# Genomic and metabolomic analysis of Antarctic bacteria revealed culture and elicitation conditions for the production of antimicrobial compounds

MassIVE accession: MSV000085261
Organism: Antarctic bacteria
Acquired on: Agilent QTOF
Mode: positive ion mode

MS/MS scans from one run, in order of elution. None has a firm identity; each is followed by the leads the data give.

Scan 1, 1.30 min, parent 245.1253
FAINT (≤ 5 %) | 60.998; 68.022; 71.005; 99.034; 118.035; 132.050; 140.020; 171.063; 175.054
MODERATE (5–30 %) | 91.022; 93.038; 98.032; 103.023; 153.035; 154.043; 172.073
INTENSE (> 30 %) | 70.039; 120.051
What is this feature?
Best ion formula, uncertain: C14H17N2O2+. This scan alone may not settle the call. Much of the strong signal is not assigned to this ion.

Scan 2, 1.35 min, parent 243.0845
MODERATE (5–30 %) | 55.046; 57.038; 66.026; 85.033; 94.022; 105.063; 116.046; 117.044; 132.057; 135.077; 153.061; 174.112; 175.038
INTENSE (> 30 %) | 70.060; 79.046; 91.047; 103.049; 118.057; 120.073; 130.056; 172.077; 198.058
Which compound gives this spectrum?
The ion is C12H11N4O2+. This scan alone may not settle the call. Much of the strong signal is not assigned to this ion.

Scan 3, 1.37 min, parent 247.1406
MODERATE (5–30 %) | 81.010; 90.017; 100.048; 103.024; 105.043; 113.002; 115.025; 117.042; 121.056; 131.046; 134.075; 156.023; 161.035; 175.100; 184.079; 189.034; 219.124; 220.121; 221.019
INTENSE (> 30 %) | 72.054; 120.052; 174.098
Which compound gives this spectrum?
Best ion formula, uncertain: C14H19N2O2+. This scan alone may not settle the call. Much of the strong signal is not assigned to this ion.

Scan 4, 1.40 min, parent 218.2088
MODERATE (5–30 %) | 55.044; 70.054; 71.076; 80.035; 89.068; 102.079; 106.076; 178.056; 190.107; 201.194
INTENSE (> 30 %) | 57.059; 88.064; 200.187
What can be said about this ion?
The ion is C12H28NO2+. This scan alone may not settle the call.

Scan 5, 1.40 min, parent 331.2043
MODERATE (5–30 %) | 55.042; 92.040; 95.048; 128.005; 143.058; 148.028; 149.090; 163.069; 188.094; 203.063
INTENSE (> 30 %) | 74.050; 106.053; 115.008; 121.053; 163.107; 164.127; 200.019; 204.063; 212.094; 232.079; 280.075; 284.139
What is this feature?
Small ions: 164.127 C7H18NO3+, 149.090 C5H13N2O3+.

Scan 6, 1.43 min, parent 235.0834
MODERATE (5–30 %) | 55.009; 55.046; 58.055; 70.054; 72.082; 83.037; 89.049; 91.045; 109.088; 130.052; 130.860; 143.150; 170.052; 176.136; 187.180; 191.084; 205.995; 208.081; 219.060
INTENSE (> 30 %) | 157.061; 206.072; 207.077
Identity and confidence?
Best ion formula, uncertain: C15H11N2O+. This scan alone may not settle the call.

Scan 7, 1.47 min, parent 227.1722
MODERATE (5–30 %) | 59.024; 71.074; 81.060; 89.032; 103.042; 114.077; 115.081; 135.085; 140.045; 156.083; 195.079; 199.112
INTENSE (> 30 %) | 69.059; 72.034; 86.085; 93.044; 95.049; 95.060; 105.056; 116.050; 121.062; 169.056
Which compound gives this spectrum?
Best ion formula, uncertain: C12H23N2O2+. This scan alone may not settle the call.

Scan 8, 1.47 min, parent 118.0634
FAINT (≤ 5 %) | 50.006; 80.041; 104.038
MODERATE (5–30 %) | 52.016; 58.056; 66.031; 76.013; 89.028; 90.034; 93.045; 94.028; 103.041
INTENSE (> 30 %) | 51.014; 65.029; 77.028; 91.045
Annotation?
Best ion formula, uncertain: C8H8N+. This ion alone may not settle the call. Much of the strong signal is not assigned to this ion.
